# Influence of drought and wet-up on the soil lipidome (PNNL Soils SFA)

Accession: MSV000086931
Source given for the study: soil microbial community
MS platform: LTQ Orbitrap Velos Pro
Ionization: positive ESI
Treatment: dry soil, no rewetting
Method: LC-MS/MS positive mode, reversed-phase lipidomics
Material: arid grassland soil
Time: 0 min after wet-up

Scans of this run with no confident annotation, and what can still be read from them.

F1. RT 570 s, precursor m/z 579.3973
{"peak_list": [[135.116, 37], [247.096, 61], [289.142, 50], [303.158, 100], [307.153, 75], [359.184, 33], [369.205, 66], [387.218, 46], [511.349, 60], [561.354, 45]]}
Fragments with one fitting formula: 135.116 C10H15+. No formula scored well. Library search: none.

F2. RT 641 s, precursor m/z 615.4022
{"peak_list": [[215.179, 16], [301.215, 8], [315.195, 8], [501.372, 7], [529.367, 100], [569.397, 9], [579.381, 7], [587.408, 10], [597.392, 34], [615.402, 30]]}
C40H55O5+; most likely C40H54O5 as [M+H]+. No structure assigned.
Annotated peaks: m/z 215.179 C16H23+ | m/z 301.215 C20H29O2+ | m/z 315.195 C20H27O3+ | m/z 501.372 C35H49O2+ | m/z 529.367 C36H49O3+ loss of C4H6O2 | m/z 569.397 C39H53O3+ loss of CH2O2 | m/z 579.381 C40H51O3+ loss of 2 H2O | m/z 587.408 C39H55O4+ loss of CO | m/z 597.392 C40H53O4+ loss of H2O | m/z 615.402 precursor

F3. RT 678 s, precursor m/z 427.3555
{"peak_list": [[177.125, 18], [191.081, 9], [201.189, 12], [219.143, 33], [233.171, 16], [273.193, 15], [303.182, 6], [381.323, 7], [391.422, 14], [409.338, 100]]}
Ion formula probably C29H47O2+. Some main peaks are unassigned, so the spectrum may be mixed.

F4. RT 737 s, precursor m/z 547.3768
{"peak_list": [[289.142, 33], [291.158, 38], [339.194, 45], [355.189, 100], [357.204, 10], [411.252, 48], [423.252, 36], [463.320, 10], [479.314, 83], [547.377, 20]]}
Ion formula probably C36H51O4+. This ion alone may not settle the call.
Annotated peaks: m/z 289.142 C17H21O4+ | m/z 291.158 C17H23O4+ | m/z 339.194 C22H27O3+ | m/z 355.189 C22H27O4+ | m/z 357.204 C22H29O4+ | m/z 411.252 C26H35O4+ | m/z 423.252 C27H35O4+ | m/z 463.320 C31H43O3+ loss of C5H8O | m/z 479.314 C31H43O4+ loss of C5H8 | m/z 547.377 precursor

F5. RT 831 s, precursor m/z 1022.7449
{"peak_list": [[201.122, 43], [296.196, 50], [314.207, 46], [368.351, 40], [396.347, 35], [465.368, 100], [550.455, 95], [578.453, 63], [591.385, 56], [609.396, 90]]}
No formula scored well. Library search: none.

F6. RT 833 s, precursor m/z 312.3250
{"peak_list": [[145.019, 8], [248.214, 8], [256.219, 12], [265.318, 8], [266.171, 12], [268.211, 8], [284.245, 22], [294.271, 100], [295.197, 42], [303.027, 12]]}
Ion formula probably C20H42NO+.

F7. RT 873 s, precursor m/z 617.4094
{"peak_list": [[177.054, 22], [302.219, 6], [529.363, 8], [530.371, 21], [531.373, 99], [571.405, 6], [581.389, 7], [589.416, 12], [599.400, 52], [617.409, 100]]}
Ion formula probably C40H55O5+. What was isolated is the M+2 isotope of that ion.

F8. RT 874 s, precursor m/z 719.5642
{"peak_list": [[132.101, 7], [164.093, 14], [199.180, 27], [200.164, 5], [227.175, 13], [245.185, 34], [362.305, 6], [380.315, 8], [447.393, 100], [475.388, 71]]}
Fragments with one fitting formula: 164.093 C7H10N5+, 132.101 C6H14NO2+. Formula candidates: C39H80N2O7P+ (score 0.08, explains 89%). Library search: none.

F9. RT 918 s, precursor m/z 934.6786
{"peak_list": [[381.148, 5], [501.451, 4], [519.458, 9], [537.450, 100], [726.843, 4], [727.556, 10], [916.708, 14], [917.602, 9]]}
Tentatively the lipid Hex2Cer 38:0;O4 (C50H97NO15, [M+H-H2O]+).
Annotated peaks: m/z 381.148 C26H21O3+ | m/z 519.458 C30H63O6+ | m/z 537.450 C33H61O5+ | m/z 727.556 C38H79O12+

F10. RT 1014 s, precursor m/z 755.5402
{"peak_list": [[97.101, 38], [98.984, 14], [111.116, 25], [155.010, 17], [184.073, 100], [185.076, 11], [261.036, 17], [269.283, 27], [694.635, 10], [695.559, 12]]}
Fragments with one fitting formula: 111.116 C8H15+, 97.101 C7H13+. No formula scored well. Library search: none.

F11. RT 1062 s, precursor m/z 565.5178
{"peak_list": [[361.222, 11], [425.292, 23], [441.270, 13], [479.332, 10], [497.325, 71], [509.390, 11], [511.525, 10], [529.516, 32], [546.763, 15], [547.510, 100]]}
Ion formula C36H69O4+; adduct and structure open. This scan alone may not settle the call.

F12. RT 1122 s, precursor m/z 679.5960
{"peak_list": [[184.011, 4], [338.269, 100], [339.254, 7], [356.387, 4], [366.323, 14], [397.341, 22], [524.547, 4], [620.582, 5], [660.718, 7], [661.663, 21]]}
Formula candidates: C41H79N2O5+ (score 0.71, explains 68%). Assuming C41H79N2O5+: main product ions: 397.341 C23H45N2O3+, 356.387 C23H50NO+, 338.269 C20H36NO3+. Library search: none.

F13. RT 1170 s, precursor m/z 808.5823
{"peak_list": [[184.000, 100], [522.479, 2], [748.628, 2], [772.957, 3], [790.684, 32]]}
C46H83NO8P+; most likely C46H82NO8P as [M+H]+. No structure assigned.
Annotated peaks: m/z 184.000 C3H7NO6P+

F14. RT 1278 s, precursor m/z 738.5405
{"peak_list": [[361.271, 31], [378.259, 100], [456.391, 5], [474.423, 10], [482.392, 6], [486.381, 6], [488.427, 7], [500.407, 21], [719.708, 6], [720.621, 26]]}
Ion formula probably C42H77NO7P+.

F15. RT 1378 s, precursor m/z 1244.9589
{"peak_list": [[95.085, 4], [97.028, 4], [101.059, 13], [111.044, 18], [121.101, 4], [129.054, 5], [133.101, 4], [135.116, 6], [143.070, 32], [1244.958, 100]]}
Fragments with one fitting formula: 143.070 C7H11O3+, 135.116 C10H15+, 133.101 C10H13+, 129.054 C6H9O3+, 121.101 C9H13+, 95.085 C7H11+. No formula scored well. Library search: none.
